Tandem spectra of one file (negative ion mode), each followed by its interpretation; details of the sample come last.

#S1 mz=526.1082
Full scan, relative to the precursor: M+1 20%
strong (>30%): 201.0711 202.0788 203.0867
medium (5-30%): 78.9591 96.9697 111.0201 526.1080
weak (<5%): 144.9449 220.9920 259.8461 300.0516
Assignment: Small ions: 111.0201 C4H3N2O2-. Formula candidates: C17H25N3O14P- (92% of fragment height). Observed at 4.7 min. Collision energy 40.

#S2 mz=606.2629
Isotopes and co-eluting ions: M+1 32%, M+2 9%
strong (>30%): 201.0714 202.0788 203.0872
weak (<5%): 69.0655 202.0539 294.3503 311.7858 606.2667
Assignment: Not annotated. Observed at 4.7 min. Collision energy 40.

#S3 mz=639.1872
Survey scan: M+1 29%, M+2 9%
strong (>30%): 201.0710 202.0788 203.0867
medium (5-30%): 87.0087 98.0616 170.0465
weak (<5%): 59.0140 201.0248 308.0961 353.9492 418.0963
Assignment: Small ions: 98.0616 C5H8NO-, 87.0087 C3H3O3-. Observed at 4.7 min. Collision energy 40.

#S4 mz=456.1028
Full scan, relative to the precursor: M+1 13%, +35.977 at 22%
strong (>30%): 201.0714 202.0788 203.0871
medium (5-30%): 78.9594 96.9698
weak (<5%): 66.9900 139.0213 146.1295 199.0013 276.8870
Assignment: Likely copper adduct ion: CuC15H27N3O9-. Estimated probability 0.62. Observed at 4.7 min. Collision energy 40.

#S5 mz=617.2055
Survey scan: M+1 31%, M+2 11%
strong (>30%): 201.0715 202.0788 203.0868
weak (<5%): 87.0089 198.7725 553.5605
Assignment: Formula candidates: C20H42O19P- (89% of fragment height); C22H37N2O18- (89% of fragment height). Observed at 4.7 min. Collision energy 40.

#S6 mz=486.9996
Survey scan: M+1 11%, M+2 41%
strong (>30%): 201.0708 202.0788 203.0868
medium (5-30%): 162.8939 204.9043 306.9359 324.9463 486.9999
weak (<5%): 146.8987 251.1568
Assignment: Likely copper adduct ion: CuC18H18NO9S-. Estimated probability 0.65. Observed at 4.7 min. Collision energy 40.

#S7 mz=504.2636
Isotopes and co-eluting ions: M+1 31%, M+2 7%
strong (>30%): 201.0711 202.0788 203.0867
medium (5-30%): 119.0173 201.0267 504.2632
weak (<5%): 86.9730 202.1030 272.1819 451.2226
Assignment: Formula candidates: C24H42NO8S- (85% of fragment height). Observed at 4.7 min. Collision energy 40.

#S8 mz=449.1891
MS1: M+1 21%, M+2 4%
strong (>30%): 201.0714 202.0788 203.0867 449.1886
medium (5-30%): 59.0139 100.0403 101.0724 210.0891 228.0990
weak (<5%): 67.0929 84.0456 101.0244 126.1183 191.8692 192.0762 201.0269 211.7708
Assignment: Small ions: 101.0724 C4H9N2O-, 100.0403 C4H6NO2-, 59.0139 C2H3O2-. Observed at 4.7 min. Collision energy 40.

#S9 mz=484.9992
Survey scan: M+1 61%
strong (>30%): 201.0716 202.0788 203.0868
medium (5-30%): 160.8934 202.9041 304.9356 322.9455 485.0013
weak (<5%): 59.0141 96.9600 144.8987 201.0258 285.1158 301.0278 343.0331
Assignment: Likely copper adduct ion: CuC10H19N4O12Cl-. Estimated probability 0.56. Observed at 4.7 min. Collision energy 40.

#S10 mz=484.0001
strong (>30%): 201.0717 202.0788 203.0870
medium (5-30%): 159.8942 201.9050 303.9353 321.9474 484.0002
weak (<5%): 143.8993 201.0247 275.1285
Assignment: Likely copper adduct ion: CuC18H17N2O8S-. Estimated probability 0.66. Observed at 4.8 min. Collision energy 40.

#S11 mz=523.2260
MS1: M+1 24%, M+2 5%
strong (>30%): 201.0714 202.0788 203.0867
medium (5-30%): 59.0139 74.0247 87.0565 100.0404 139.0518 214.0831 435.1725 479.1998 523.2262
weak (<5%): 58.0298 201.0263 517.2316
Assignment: Small ions: 139.0518 C6H7N2O2-, 100.0404 C4H6NO2-, 87.0565 C3H7N2O-, 74.0247 C2H4NO2-, 59.0139 C2H3O2-. Observed at 4.8 min. Collision energy 40.

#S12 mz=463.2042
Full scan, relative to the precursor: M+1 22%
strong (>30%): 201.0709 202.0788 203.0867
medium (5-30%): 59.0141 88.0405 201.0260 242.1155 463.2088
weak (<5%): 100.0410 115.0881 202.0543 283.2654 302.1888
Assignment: Small ions: 88.0405 C3H6NO2-, 59.0141 C2H3O2-. Observed at 4.8 min. Collision energy 40.

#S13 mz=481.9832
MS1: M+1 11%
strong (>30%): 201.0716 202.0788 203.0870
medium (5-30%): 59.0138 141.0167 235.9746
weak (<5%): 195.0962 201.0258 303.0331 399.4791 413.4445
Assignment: Likely copper adduct ion: CuC15H17NO11S-. Estimated probability 0.55. Observed at 4.8 min. Collision energy 40.

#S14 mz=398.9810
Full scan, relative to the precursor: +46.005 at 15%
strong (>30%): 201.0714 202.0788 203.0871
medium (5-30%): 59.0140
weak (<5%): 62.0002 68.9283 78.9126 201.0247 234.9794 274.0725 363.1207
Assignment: Likely copper adduct ion: CuC12H16O9S-. Estimated probability 0.55. Observed at 4.8 min. Collision energy 40.

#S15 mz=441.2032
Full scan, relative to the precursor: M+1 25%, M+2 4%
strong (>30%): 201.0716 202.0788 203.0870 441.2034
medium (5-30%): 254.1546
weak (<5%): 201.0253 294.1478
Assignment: Formula candidates: C24H29N2O6- (91% of fragment height); C25H33N2OS2- (96% of fragment height). The first would be C24H30N2O6 as [M-H]-. Observed at 4.8 min. Collision energy 40.

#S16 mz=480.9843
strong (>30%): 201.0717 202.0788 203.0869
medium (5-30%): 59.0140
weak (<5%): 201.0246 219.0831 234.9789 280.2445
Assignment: Likely copper adduct ion: CuC16H17NO10Cl-. Estimated probability 0.62. Observed at 4.9 min. Collision energy 40.

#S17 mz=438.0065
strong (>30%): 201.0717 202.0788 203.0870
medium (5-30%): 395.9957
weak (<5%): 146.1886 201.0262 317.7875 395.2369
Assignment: Likely copper adduct ion: CuC18H17NO6S-. Estimated probability 0.58. Observed at 4.9 min. Collision energy 40.

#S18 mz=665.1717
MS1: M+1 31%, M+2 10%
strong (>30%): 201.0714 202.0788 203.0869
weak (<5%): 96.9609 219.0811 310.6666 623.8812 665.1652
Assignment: Formula candidates: C30H33O17- (85% of fragment height). The first would be C30H34O17 as [M-H]-. Observed at 4.9 min. Collision energy 40.

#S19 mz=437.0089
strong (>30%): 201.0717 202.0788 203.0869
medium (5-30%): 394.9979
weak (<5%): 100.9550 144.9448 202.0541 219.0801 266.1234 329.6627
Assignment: Formula candidates: C12H15N4O8P2S- (84% of fragment height). Observed at 4.9 min. Collision energy 40.

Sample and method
MS platform: Thermo Orbitrap Exploris 120
Run type: pooled QC
This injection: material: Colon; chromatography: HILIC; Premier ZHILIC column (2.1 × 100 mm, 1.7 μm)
Title: In Vivo Metabolic Flux Analysis of Glycolysis and the Pentose Phosphate Pathway Using U-¹³C-Glucose Stable Isotope Tracing
